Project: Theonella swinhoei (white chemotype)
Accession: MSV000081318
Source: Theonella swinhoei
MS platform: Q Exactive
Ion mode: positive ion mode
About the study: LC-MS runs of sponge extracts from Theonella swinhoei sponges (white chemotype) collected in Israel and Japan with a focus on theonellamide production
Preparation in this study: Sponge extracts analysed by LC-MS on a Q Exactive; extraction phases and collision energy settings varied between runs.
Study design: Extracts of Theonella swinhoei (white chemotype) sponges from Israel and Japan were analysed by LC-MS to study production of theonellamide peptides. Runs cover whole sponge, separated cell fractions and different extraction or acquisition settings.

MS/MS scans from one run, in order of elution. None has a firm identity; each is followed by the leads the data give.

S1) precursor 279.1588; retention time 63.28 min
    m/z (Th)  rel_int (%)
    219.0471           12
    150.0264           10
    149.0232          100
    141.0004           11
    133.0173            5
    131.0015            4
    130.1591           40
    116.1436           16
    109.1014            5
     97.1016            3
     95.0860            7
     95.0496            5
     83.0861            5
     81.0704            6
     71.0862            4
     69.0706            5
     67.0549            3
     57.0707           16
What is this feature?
Fragments with one fitting formula: 130.1591 C8H20N+, 116.1436 C7H18N+, 95.0860 C7H11+, 83.0861 C6H11+, 81.0704 C6H9+, 69.0706 C5H9+, 57.0707 C4H9+. No formula scored well. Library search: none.

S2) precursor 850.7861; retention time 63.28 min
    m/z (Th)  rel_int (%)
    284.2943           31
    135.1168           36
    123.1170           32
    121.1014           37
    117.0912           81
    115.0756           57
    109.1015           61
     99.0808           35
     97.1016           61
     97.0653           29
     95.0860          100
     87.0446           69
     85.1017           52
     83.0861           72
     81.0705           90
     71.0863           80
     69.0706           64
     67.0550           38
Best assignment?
Fragments with one fitting formula: 117.0912 C6H13O2+, 109.1015 C8H13+, 95.0860 C7H11+, 87.0446 C4H7O2+, 83.0861 C6H11+, 81.0705 C6H9+, 71.0863 C5H11+, 69.0706 C5H9+. No formula scored well. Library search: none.

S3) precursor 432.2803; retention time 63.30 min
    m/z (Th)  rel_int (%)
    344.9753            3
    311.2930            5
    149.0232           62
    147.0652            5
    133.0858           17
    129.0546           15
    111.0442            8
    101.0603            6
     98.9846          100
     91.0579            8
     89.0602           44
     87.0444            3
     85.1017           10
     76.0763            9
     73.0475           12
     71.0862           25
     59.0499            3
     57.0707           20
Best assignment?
Fragments with one fitting formula: 111.0442 C6H7O2+, 101.0603 C5H9O2+, 89.0602 C4H9O2+, 85.1017 C6H13+, 76.0763 C3H10NO+, 71.0862 C5H11+, 57.0707 C4H9+. Commonly read as 89.0602 (polyethylene glycol unit), though other structures fit. No formula scored well. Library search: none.
